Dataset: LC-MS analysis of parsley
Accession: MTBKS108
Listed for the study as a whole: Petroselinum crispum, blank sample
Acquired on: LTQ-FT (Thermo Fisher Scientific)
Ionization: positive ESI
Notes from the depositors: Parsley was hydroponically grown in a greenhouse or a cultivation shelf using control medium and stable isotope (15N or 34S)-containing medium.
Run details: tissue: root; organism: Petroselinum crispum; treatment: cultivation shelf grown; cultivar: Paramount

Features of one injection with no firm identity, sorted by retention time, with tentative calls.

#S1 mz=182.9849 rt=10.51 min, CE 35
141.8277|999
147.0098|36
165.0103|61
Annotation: Likely inorganic or metal-containing ion.

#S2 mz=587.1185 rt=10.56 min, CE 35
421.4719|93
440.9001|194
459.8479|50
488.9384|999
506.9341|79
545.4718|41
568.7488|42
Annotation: Likely inorganic or metal-containing ion.

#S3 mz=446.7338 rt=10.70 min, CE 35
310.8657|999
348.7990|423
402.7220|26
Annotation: Likely inorganic or metal-containing ion.

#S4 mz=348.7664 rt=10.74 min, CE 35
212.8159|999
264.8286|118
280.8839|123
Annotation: Likely inorganic or metal-containing ion.

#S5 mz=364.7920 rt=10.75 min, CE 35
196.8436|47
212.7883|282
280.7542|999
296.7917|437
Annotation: Likely inorganic or metal-containing ion.

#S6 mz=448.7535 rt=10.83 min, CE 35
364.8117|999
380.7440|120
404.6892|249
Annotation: Likely inorganic or metal-containing ion.

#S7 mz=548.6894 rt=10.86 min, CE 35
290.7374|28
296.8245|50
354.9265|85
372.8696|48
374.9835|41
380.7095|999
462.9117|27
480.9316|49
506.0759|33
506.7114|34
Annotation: Likely inorganic or metal-containing ion.

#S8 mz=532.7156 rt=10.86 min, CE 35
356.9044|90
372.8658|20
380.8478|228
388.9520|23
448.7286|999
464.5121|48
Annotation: Likely inorganic or metal-containing ion.

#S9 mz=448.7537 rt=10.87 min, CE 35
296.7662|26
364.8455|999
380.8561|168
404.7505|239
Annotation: Likely inorganic or metal-containing ion.

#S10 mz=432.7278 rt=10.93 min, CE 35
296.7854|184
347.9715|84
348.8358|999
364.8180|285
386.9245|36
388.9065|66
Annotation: Likely inorganic or metal-containing ion.

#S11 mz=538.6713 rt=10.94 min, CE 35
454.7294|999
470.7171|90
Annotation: Likely inorganic or metal-containing ion.

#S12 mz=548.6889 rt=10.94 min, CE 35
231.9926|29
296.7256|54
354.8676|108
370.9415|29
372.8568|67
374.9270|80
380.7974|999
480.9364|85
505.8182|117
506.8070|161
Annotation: Likely inorganic or metal-containing ion.

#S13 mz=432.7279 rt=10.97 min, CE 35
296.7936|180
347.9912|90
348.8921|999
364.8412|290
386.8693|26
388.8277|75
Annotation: Likely inorganic or metal-containing ion.

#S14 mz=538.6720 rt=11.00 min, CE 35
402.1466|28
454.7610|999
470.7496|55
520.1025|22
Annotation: Likely inorganic or metal-containing ion.

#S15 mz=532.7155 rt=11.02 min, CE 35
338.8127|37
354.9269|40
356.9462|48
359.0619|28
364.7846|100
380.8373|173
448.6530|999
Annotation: Likely inorganic or metal-containing ion.

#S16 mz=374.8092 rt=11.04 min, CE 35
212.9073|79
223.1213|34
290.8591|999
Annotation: Likely inorganic or metal-containing ion.

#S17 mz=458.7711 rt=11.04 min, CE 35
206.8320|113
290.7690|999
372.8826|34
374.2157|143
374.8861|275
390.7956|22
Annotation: Likely inorganic or metal-containing ion.

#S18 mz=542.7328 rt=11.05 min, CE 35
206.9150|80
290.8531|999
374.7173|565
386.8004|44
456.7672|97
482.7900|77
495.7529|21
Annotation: Likely inorganic or metal-containing ion. This scan alone may not settle the call.

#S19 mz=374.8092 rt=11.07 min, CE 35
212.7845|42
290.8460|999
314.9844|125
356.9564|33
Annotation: Likely inorganic or metal-containing ion.

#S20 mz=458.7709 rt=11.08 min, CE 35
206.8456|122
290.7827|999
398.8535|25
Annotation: Likely inorganic or metal-containing ion. This scan alone may not settle the call.

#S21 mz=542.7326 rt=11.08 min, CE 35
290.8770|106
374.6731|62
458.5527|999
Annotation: Likely inorganic or metal-containing ion.

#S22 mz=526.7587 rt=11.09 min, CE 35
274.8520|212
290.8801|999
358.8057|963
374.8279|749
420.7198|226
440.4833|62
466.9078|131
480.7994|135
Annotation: Likely inorganic or metal-containing ion.

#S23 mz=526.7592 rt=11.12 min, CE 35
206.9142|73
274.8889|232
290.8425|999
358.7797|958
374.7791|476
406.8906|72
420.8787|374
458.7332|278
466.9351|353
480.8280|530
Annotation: Likely inorganic or metal-containing ion.

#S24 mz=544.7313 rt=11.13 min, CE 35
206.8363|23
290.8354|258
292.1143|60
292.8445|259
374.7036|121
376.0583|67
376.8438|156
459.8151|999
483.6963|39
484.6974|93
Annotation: Likely inorganic or metal-containing ion.

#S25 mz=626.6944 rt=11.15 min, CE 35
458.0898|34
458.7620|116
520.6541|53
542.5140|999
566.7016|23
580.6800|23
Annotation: Likely inorganic or metal-containing ion.

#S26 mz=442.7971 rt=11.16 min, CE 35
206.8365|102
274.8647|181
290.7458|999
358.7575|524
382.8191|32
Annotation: Likely inorganic or metal-containing ion.

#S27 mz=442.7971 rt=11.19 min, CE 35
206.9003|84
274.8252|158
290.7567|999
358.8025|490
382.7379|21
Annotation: Likely inorganic or metal-containing ion.

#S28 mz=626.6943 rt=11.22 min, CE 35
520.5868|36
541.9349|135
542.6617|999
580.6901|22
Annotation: Likely inorganic or metal-containing ion.

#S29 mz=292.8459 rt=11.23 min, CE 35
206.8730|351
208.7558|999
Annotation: Likely inorganic or metal-containing ion.

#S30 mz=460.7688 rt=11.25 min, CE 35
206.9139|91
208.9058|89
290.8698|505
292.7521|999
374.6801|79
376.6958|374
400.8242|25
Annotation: Likely inorganic or metal-containing ion.

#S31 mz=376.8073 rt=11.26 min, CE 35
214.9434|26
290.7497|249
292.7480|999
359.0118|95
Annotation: Likely inorganic or metal-containing ion.

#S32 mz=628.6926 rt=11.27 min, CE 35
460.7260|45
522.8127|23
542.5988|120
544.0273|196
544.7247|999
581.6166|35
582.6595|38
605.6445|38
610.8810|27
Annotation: Likely inorganic or metal-containing ion.

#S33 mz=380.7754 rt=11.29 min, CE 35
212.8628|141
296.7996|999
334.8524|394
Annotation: Likely inorganic or metal-containing ion.

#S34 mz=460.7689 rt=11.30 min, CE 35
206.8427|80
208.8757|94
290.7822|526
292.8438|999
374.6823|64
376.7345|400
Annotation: Likely inorganic or metal-containing ion.
